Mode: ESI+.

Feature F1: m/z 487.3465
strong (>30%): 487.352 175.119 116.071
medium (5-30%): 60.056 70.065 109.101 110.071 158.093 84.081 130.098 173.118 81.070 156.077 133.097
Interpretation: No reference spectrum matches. No formula scored well. By mass alone: 173.118 C9H17O3+, 133.097 C5H13N2O2+, 130.098 C5H12N3O+, 116.071 C5H10NO2+, 110.071 C5H8N3+, 109.101 C8H13+, 84.081 C5H10N+, 81.070 C6H9+, 70.065 C4H8N+. Commonly read as 110.071 (histidine immonium), 84.081 (lysine or pipecolate immonium), 70.065 (proline immonium), though other structures fit. Retention 3.5 min.

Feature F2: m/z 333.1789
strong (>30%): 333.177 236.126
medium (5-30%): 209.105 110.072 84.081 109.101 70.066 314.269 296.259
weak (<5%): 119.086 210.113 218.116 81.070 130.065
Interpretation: Best ion formula, uncertain: C16H26N2NaO4+. A better scan would help confirm this. (p = 0.84). Retention 3.5 min.
Peaks:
- 70.066: C4H8N+
- 81.070: C6H9+
- 84.081: C5H10N+
- 109.101: C8H13+
- 119.086: C9H11+
- 130.065: C9H8N+
- 209.105: C11H15NO3+•
- 210.113: C11H16NO3+
- 236.126: C11H19NNaO3+
- 333.177: C16H26N2NaO4+ (precursor)

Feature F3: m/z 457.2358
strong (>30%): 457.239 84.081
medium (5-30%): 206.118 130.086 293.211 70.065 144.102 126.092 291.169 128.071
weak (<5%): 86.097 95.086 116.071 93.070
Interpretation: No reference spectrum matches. Candidate ion formulas, none certain: C22H37N2O6S+ 0.62. Assuming C22H37N2O6S+: fragments: 293.211 C18H29O3+, 291.169 C16H23N2O3+, 206.118 C12H16NO2+, 144.102 C7H14NO2+, 130.086 C6H12NO2+, 128.071 C6H10NO2+, 126.092 C7H12NO+, 116.071 C5H10NO2+, 95.086 C7H11+, 93.070 C7H9+, 86.097 C5H12N+, 84.081 C5H10N+, 70.065 C4H8N+. Retention 3.4 min.

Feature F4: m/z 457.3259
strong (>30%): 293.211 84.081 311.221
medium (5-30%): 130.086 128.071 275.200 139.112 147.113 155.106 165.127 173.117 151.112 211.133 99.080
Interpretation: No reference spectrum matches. Candidate ion formulas, none certain: C24H45N2O6+ 0.84. If right, neutral C24H44N2O6, [M+H]+. Assuming C24H45N2O6+: peaks explained: 311.221 C18H31O4+, 293.211 C18H29O3+, 211.133 C12H19O3+, 173.117 C9H17O3+, 165.127 C11H17O+, 155.106 C9H15O2+, 151.112 C10H15O+, 147.113 C6H15N2O2+, 139.112 C9H15O+, 130.086 C6H12NO2+, 128.071 C6H10NO2+, 99.080 C6H11O+, 84.081 C5H10N+. Retention 3.4 min.

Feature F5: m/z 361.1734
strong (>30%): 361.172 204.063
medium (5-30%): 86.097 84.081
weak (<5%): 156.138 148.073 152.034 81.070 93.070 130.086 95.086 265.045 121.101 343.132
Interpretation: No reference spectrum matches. Candidate ion formulas, none certain: C17H26N2NaO5+ 0.16. By mass alone: 156.138 C9H18NO+, 121.101 C9H13+, 95.086 C7H11+, 93.070 C7H9+, 86.097 C5H12N+, 84.081 C5H10N+, 81.070 C6H9+. Commonly read as 86.097 (leucine or isoleucine immonium), 84.081 (lysine or pipecolate immonium), though other structures fit. Retention 3.4 min.

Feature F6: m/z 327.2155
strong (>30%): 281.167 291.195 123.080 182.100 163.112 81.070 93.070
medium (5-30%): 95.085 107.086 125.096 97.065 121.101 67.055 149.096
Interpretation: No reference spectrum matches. No formula scored well. Mass differences fit 2 H2O to 291.195. By mass alone: 163.112 C11H15O+, 149.096 C10H13O+, 123.080 C8H11O+, 121.101 C9H13+, 107.086 C8H11+, 97.065 C6H9O+, 95.085 C7H11+, 93.070 C7H9+, 81.070 C6H9+, 67.055 C5H7+. Retention 3.4 min.

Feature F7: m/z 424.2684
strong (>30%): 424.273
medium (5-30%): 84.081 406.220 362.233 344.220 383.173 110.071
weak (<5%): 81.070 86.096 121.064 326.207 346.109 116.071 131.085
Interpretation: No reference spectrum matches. No formula scored well. By mass alone: 131.085 C10H11+, 116.071 C5H10NO2+, 110.071 C5H8N3+, 86.096 C5H12N+, 84.081 C5H10N+, 81.070 C6H9+. Commonly read as 110.071 (histidine immonium), 86.096 (leucine or isoleucine immonium), 84.081 (lysine or pipecolate immonium), though other structures fit. Retention 3.5 min.

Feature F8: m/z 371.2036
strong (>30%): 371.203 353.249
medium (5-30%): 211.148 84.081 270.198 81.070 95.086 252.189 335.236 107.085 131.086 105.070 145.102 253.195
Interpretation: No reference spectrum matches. No formula scored well. By mass alone: 145.102 C11H13+, 131.086 C10H11+, 107.085 C8H11+, 105.070 C8H9+, 95.086 C7H11+, 84.081 C5H10N+, 81.070 C6H9+. Commonly read as 84.081 (lysine or pipecolate immonium), though other structures fit. Retention 3.4 min.

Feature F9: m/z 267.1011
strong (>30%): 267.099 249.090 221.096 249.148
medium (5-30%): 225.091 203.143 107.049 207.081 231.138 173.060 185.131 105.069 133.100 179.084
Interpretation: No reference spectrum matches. No formula scored well. Mass differences fit H2O to 249.090, C2H2O to 225.091, CH2O2 to 221.096, C2H4O2 to 207.081. By mass alone: 107.049 C7H7O+, 105.069 C8H9+. Retention 3.4 min.

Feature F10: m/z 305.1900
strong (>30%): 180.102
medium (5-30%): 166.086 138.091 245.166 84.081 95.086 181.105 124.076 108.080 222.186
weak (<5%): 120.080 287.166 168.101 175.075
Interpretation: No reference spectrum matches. No formula scored well. By mass alone: 95.086 C7H11+, 84.081 C5H10N+. Retention 3.4 min.

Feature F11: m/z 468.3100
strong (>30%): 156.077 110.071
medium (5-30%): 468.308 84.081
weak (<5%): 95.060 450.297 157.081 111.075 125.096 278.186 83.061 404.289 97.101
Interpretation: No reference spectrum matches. No formula scored well. By mass alone: 156.077 C6H10N3O2+, 110.071 C5H8N3+, 84.081 C5H10N+. Commonly read as 110.071 (histidine immonium), though other structures fit. Retention 3.4 min.

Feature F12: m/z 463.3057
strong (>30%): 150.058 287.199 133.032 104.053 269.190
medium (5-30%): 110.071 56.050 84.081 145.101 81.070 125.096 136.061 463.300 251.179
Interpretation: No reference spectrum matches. No formula scored well. By mass alone: 145.101 C11H13+, 125.096 C8H13O+, 110.071 C5H8N3+, 84.081 C5H10N+, 81.070 C6H9+, 56.050 C3H6N+. Commonly read as 110.071 (histidine immonium), 84.081 (lysine or pipecolate immonium), though other structures fit. Retention 3.5 min.

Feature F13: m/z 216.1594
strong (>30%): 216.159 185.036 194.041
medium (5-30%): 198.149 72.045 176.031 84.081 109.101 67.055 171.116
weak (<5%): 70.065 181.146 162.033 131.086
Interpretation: Best ion formula, uncertain: C11H22NO3+. Retention 3.4 min.

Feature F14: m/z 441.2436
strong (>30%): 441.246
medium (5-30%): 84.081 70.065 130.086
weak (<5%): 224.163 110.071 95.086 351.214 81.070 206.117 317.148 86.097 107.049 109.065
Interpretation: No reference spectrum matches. No formula scored well. By mass alone: 110.071 C5H8N3+, 109.065 C7H9O+, 95.086 C7H11+, 86.097 C5H12N+, 84.081 C5H10N+, 81.070 C6H9+, 70.065 C4H8N+. Commonly read as 110.071 (histidine immonium), 86.097 (leucine or isoleucine immonium), 84.081 (lysine or pipecolate immonium), though other structures fit. Retention 3.4 min.

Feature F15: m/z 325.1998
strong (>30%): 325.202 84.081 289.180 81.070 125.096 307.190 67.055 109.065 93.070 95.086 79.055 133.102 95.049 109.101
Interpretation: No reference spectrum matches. No formula scored well. Mass differences fit H2O to 307.190, 2 H2O to 289.180. By mass alone: 133.102 C10H13+, 125.096 C8H13O+, 109.101 C8H13+, 109.065 C7H9O+, 95.086 C7H11+, 95.049 C6H7O+, 93.070 C7H9+, 84.081 C5H10N+, 81.070 C6H9+, 79.055 C6H7+, 67.055 C5H7+. Commonly read as 84.081 (lysine or pipecolate immonium), though other structures fit. Retention 3.4 min.

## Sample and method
Source: Mus musculus
Instrument: Q Exactive
Time: post stress
Latitude and longitude as deposited: 42.06 N, 87.67 W
Strain: C57BL/6N
Extract: methanol-water (1:1)
Method: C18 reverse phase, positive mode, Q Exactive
Treatment: MV
Material: stool
Sleep: sleep deprivation
Study: ONR Primary - Stool
Repository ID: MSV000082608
